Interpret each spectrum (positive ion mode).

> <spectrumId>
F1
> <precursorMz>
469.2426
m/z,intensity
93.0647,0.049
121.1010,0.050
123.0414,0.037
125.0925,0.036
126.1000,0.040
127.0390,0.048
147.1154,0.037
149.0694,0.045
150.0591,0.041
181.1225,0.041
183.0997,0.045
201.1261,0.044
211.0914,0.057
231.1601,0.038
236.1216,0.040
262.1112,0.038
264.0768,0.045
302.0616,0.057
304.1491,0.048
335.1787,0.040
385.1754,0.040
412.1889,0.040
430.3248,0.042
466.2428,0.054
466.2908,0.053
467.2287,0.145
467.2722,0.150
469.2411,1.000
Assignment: Small ions: 121.1010 C9H13+. Eluted at 4.4 min.

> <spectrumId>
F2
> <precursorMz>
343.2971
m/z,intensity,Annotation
105.0348,0.198,
129.0661,0.029,
145.1080,0.035,
163.0756,1.000,C10H11O2+
164.0783,0.176,
165.0948,0.037,
171.0244,0.029,
193.1269,0.032,
201.0802,0.044,
209.9987,0.031,
215.1255,0.046,
240.2324,0.854,C15H30NO+
241.2360,0.122,
241.2660,0.029,
242.2425,0.032,
243.1883,0.033,
271.0996,0.044,
274.0933,0.029,
277.1493,0.029,
294.8927,0.032,
308.1837,0.033,
313.1543,0.035,
324.2165,0.039,
325.1985,0.068,
327.2145,0.042,
341.1546,0.068,
341.2110,0.036,
343.2943,0.066,C19H39N2O3+ (precursor)
Assignment: Tentative composition C19H39N2O3+. A better scan would help confirm this. Eluted at 4.5 min.

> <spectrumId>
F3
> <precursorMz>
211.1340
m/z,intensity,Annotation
77.0371,0.048,
79.0531,0.047,
81.0340,0.097,C5H5O+
81.0719,0.086,
83.0841,0.040,
93.0683,0.048,
95.0489,0.093,C6H7O+
99.0810,0.042,C6H11O+
105.0327,0.366,C7H5O+
105.0735,0.043,
106.0383,0.066,
111.0415,0.078,
131.0809,0.058,
133.0275,0.040,
136.0411,0.042,
137.0576,0.040,
147.1221,0.058,
149.0267,0.048,
149.0599,1.000,C9H9O2+
150.0601,0.073,
157.1013,0.063,C12H13+
177.1257,0.055,
179.0840,0.039,
184.0864,0.036,
192.0948,0.077,
193.1237,0.169,
194.1265,0.040,
211.1329,0.435,C12H19O3+ (precursor)
Assignment: Ion C12H19O3+, likely [M+H]+ of C12H18O3; structure open. A better scan would help confirm this. Eluted at 4.3 min.

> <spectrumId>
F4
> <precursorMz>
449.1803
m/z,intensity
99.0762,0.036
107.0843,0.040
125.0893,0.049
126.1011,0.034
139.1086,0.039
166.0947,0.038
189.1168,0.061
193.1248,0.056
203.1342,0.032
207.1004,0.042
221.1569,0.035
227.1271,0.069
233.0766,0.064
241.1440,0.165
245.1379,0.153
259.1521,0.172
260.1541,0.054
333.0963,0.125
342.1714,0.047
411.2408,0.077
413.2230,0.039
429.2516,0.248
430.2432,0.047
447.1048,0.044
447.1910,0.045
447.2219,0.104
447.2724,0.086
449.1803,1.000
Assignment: Tentative composition C21H30NaO9+. A better scan would help confirm this. Eluted at 4.4 min.

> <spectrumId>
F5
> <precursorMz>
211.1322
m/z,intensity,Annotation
79.0497,0.052,
86.0681,0.033,
97.0623,0.042,
101.0613,0.075,
105.0338,0.180,C7H5O+
106.0350,0.038,
109.1013,0.042,C8H13+
111.0791,0.058,
125.9843,0.062,
136.0838,0.047,
149.0595,1.000,C9H9O2+
150.0586,0.052,
151.0660,0.033,
162.0090,0.035,
163.1125,0.053,C11H15O+
164.9830,0.033,
179.9671,0.055,
184.1222,0.043,
189.0773,0.040,
193.1212,0.350,
197.0118,0.063,
197.0813,0.055,
198.0830,0.067,
200.0858,0.053,
201.0846,0.033,
207.1392,0.032,
209.0592,0.040,
211.1312,0.308,C12H19O3+ (precursor)
Assignment: Tentative composition C12H19O3+. Eluted at 4.2 min.
Ranked candidates for C12H18O3 [M+H]+: (3,4-dimethoxy-5-propan-2-ylphenyl)methanol, COc1cc(CO)cc(C(C)C)c1OC: 0.14 | 2-(4-hydroxyhexyl)benzene-1,3-diol, CCC(O)CCCc1c(O)cccc1O: 0.03 | other: 0.83

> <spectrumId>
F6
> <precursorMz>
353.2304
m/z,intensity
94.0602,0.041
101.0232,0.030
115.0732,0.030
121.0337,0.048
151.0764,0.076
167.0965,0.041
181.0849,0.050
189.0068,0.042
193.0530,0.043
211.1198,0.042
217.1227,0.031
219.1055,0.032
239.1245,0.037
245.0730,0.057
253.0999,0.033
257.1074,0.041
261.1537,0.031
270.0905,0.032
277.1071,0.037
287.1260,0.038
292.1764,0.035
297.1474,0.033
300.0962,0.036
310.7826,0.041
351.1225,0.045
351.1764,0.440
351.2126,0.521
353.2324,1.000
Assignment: Small ions: 151.0764 C9H11O2+, 101.0232 C4H5O3+. Eluted at 4.3 min.

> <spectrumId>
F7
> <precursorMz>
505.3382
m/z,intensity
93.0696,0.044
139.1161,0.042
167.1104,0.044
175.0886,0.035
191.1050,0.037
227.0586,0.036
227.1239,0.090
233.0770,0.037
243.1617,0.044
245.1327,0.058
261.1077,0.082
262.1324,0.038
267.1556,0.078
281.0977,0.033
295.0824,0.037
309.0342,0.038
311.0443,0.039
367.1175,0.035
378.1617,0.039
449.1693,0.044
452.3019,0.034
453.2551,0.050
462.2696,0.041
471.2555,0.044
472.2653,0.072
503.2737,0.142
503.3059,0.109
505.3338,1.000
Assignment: Small ions: 93.0696 C7H9+. Eluted at 4.2 min.

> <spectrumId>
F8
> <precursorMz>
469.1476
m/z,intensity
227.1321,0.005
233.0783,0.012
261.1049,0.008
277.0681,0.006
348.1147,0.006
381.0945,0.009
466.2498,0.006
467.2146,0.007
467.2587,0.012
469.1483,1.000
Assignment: Tentative composition C23H26NaO9+. A better scan would help confirm this. Eluted at 4.4 min.

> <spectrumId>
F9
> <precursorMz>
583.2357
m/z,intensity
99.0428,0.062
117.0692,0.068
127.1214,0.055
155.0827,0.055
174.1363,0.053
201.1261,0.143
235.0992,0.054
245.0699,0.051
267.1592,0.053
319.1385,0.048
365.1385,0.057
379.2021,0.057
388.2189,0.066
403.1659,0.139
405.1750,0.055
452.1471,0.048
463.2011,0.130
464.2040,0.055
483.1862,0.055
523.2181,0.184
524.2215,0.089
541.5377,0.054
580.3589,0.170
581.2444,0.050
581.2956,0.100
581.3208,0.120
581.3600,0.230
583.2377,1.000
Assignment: Composition C26H40NaO13+; not identified further. A better scan would help confirm this. Eluted at 4.3 min.

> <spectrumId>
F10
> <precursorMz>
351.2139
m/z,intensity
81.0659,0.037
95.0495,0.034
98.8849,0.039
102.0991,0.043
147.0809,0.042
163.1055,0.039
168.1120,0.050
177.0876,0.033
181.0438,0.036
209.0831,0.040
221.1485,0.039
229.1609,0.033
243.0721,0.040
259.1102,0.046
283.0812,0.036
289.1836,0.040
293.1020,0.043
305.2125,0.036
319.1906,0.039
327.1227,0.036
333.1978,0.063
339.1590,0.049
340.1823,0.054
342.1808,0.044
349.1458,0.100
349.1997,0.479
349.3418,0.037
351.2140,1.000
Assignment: Tentative composition C18H32NaO5+. This ion alone may not settle the call. Eluted at 4.2 min.

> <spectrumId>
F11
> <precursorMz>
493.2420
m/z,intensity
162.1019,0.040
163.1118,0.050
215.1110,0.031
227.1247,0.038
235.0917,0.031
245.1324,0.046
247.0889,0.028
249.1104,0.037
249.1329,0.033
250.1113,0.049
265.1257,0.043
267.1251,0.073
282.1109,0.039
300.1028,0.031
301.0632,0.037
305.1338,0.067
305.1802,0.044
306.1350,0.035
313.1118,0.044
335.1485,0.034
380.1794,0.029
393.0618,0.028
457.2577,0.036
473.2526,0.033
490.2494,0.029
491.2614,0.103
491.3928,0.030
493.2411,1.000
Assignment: Tentative composition C24H38NaO9+. This ion alone may not settle the call. Eluted at 4.5 min.

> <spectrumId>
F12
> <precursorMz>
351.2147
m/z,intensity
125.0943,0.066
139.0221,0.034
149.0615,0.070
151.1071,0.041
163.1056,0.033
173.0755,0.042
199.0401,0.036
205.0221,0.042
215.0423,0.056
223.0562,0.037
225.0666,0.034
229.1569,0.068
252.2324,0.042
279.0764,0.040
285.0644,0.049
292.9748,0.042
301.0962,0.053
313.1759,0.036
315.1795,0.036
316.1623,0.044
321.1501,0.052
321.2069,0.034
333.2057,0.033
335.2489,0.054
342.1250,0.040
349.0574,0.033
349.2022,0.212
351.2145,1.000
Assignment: Neutral losses: H2O to 333.2057. Small ions: 151.1071 C5H15N2O3+. Eluted at 4.3 min.

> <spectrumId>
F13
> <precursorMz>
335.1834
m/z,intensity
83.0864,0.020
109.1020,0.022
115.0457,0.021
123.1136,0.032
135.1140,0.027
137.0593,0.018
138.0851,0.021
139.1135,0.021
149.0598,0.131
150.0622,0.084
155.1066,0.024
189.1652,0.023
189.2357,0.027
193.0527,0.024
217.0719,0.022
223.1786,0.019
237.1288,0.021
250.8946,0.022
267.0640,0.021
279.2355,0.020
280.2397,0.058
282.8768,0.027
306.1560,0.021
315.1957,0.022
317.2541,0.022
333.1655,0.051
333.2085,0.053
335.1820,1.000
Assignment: Tentative composition C17H28NaO5+. This ion alone may not settle the call. Eluted at 4.6 min.

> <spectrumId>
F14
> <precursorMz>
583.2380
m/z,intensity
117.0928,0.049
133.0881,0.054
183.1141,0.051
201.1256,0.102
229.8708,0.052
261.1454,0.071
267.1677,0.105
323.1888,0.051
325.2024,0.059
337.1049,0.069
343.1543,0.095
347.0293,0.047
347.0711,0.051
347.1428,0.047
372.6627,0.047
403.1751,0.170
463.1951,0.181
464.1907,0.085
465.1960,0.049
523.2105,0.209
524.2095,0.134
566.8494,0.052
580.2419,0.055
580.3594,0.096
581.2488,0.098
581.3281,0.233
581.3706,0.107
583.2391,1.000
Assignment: Composition C26H40NaO13+; not identified further. A better scan would help confirm this. Eluted at 4.4 min.

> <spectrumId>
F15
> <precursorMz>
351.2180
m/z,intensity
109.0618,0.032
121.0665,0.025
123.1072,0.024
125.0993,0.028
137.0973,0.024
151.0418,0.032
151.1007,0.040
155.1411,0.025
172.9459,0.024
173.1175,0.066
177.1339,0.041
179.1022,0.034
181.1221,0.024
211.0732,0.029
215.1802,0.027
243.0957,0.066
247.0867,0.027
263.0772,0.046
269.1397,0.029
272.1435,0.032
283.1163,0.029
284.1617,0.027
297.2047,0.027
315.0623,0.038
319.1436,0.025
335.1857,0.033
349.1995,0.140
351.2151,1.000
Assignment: Tentative composition C20H31O5+. A better scan would help confirm this. Eluted at 4.3 min.

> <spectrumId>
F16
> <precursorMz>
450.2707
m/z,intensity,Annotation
93.0694,0.067,C7H9+
107.0478,0.059,
125.0963,0.274,C8H13O+
153.0899,0.138,
171.1081,0.091,
183.0858,0.067,C6H15O6+
189.1119,0.332,C9H17O4+
209.1185,0.067,C12H17O3+
227.0630,0.065,
227.1286,1.000,C12H19O4+
228.1326,0.172,
245.0705,0.107,
245.1392,0.479,C12H21O5+
245.1984,0.062,
263.0122,0.067,
283.1236,0.062,
299.1785,0.065,
301.0971,0.065,
391.0181,0.084,
397.2168,0.294,
398.2273,0.060,
413.2287,0.069,
415.2317,0.799,C21H35O8+
416.2332,0.193,
417.2310,0.105,
447.2319,0.064,
447.2862,0.134,
448.2137,0.083,
Assignment: Tentative composition C21H40NO9+. Eluted at 4.2 min.

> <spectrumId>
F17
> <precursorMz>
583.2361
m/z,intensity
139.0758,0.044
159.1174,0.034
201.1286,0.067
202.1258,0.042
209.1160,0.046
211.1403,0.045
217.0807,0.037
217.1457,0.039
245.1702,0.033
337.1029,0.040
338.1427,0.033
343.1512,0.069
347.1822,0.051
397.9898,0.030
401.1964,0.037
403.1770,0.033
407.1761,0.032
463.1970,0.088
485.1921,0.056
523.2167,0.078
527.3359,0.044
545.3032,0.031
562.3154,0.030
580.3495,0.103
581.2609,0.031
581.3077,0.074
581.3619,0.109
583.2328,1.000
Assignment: Tentative composition C26H40NaO13+. A better scan would help confirm this. Eluted at 4.4 min.

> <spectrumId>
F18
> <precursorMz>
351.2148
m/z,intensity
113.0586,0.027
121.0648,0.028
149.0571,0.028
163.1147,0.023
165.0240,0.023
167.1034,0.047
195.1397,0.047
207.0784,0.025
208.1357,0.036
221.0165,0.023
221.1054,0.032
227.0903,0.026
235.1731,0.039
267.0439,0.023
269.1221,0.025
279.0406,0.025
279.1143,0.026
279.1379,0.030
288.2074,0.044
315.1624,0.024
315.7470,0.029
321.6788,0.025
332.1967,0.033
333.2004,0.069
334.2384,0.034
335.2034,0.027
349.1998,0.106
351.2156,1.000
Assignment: Tentative composition C20H31O5+. A better scan would help confirm this. Eluted at 4.3 min.

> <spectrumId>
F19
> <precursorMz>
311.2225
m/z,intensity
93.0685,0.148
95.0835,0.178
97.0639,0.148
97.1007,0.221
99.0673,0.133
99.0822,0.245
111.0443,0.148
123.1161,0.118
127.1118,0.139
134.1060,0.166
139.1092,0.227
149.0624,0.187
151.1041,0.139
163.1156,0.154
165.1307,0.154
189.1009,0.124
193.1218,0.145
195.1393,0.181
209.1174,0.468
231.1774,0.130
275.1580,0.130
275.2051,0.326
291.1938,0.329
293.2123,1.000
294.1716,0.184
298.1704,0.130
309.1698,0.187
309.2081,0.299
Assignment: Neutral losses: H2O to 293.2123. Small ions: 123.1161 C9H15+, 111.0443 C6H7O2+, 97.1007 C7H13+. Eluted at 4.3 min.

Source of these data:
Organism: Homo sapiens
MS platform: maXis
Preparation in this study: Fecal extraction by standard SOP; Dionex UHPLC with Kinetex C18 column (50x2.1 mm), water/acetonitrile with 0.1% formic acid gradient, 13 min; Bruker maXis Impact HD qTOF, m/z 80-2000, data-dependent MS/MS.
Material: feces
Data set: Danone fermentation study
